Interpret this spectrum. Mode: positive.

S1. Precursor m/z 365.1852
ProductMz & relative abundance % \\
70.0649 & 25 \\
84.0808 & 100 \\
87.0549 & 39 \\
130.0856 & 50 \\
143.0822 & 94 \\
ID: Tentatively Ser-Met-Lys, CSCCC(NC(=O)C(N)CO)C(=O)NC(CCCCN)C(=O)O or a related isomer (C14H28N4O5S, [M+H]+). Class: Polypeptides. A better scan would help confirm this. (p = 0.56). RT = 12.3 min CE 50.
Ranked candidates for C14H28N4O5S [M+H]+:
- 0.56 Ser-Met-Lys, CSCCC(NC(=O)C(N)CO)C(=O)NC(CCCCN)C(=O)O
- 0.44 not listed
Fragment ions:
- 143.0822: C6H11N2O2+
- 130.0856: C6H12NO2+
- 87.0549: C3H7N2O+
- 84.0808: C5H10N+
- 70.0649: C4H8N+

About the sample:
Source: Escherichia coli
Instrument: Thermo Orbitrap Exploris 240
Dose: 4x MIC
Time: 0 h
Material: culture supernatant
Strain: clinical isolate
Study: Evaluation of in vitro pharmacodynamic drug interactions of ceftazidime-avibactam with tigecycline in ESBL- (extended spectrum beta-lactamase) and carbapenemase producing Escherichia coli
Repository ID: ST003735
